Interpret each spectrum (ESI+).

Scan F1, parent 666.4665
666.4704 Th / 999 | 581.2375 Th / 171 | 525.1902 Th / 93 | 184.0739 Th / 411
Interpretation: Likely the lipid PS O-28:0 (C34H68NO9P, [M+H]+). Elutes at 164 s.
Peak formulas, by exact mass: 666.4704 C34H69NO9P+ precursor; 184.0739 C5H15NO4P+

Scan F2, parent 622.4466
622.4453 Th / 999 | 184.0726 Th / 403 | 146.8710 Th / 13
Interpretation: Ion formula probably C32H65NO8P+. Likely class: Glycerophospholipids. Elutes at 220 s.
Peak formulas, by exact mass: 622.4453 C32H65NO8P+ precursor; 184.0726 C5H15NO4P+

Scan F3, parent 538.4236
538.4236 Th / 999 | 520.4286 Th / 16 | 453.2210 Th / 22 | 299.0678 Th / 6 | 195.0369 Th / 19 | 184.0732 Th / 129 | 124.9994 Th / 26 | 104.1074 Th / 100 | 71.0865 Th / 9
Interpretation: Tentatively the lipid LPC O-20:0 (C28H60NO6P, [M+H]+). Elutes at 225 s.
Peak formulas, by exact mass: 538.4236 C28H61NO6P+ precursor; 184.0732 C5H15NO4P+; 124.9994 C2H6O4P+; 104.1074 C5H14NO+; 71.0865 C5H11+

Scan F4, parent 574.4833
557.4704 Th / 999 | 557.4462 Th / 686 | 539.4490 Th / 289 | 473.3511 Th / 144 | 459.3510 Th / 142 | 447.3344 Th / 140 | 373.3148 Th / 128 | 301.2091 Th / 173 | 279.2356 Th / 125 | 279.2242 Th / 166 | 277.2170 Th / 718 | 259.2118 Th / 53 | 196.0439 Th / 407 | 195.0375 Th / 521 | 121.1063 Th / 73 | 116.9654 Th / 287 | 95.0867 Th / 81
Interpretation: Composition C36H64NO4+; not identified further. This scan alone may not settle the call. Elutes at 228 s.

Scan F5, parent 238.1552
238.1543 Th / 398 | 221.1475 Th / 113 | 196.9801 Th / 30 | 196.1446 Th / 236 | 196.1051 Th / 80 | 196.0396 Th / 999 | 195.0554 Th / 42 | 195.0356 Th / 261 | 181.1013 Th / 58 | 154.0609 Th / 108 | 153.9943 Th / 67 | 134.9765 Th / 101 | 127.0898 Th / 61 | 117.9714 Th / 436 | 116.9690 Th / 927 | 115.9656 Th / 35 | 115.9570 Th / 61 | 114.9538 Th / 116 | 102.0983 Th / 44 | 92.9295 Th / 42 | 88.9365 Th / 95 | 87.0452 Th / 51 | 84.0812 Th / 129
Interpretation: Mass differences fit C2H2O to 196.1446. Small ions: 154.0609 C6H8N3O2+, 87.0452 C4H7O2+, 84.0812 C5H10N+. Elutes at 232 s.

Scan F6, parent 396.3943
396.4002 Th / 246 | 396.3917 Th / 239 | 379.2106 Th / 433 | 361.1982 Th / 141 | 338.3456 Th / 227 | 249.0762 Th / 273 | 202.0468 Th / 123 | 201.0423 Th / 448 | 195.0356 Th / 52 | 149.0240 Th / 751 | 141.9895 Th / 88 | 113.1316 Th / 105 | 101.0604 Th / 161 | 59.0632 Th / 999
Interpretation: Small ions: 113.1316 C8H17+, 101.0604 C5H9O2+. Elutes at 270 s.

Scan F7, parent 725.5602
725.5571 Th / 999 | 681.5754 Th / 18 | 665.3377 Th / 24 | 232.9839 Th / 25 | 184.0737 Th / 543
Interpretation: Likely the lipid SM 36:4;O2 (C41H77N2O6P, [M+H]+). Elutes at 299 s.
Peak formulas, by exact mass: 725.5571 C41H78N2O6P+ precursor; 184.0737 C5H15NO4P+

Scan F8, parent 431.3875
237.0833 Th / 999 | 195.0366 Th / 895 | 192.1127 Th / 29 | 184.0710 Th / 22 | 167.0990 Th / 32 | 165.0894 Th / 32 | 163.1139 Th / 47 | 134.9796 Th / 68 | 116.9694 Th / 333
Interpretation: Ion formula probably C29H51O2+. Some main peaks are unassigned, so the spectrum may be mixed. Elutes at 330 s.

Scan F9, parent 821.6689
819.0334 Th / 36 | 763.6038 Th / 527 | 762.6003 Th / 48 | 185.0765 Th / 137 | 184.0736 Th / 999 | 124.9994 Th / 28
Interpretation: Ion formula probably C45H94N2O8P+. Elutes at 426 s.
Peak formulas, by exact mass: 762.6003 C42H85NO8P+; 184.0736 C5H15NO4P+

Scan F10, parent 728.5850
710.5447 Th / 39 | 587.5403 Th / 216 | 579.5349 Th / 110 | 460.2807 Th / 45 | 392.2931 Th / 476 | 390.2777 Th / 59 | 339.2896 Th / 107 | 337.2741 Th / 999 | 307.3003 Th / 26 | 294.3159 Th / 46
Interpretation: Tentative formulas, best first: C45H78NO6+ (score 0.17, explains 93%). Elutes at 435 s.

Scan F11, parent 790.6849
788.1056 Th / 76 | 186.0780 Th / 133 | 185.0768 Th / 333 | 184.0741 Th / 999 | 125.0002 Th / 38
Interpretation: Tentatively the lipid SM 40:0;O2 (C45H93N2O6P, [M+H]+). The selected precursor is its M+1 isotope peak. Elutes at 436 s.

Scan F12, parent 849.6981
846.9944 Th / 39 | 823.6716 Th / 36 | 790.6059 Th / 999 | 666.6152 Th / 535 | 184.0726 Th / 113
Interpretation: Ion formula probably C50H93N2O8+. Another ion of the same compound would help confirm this. Elutes at 477 s.

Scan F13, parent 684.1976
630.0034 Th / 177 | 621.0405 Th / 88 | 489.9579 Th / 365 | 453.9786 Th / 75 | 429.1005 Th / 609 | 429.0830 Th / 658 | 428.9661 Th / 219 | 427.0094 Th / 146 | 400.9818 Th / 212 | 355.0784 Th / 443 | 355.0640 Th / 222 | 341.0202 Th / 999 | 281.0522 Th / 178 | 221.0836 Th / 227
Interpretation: Reads as siloxane background ion. This scan alone may not settle the call. Elutes at 487 s.

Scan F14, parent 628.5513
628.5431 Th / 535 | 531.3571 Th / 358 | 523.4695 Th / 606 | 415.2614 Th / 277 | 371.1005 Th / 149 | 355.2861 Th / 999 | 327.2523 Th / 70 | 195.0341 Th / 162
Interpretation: Ion formula probably C37H74NO6+. Elutes at 501 s.
Peak formulas, by exact mass: 523.4695 C33H63O4+; 355.2861 C21H39O4+; 327.2523 C19H35O4+

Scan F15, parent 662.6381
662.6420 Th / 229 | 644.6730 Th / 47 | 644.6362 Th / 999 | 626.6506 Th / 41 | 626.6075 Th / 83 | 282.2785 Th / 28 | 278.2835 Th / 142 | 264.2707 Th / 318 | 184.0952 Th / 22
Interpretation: Tentatively the lipid Cer 43:2;O2 (C43H83NO3, [M+H]+). Elutes at 519 s.
Peak formulas, by exact mass: 662.6420 C43H84NO3+ precursor; 644.6362 C43H82NO2+; 278.2835 C19H36N+; 264.2707 C18H34N+

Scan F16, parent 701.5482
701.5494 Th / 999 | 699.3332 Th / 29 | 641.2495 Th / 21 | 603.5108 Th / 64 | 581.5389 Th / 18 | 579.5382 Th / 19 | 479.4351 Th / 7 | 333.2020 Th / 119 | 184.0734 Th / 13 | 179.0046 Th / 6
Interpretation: Ion formula probably C45H74NaO4+. Likely class: Steroids and steroid derivatives. Another ion of the same compound would help confirm this. Elutes at 528 s.
Peak formulas, by exact mass: 701.5494 C45H74NaO4+ precursor; 579.5382 C37H71O4+; 333.2020 C18H30NaO4+; 184.0734 C9H12O4+•

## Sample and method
Study organism: Homo sapiens/Rattus norvegicus
Method: QTOF positive mode
Dataset: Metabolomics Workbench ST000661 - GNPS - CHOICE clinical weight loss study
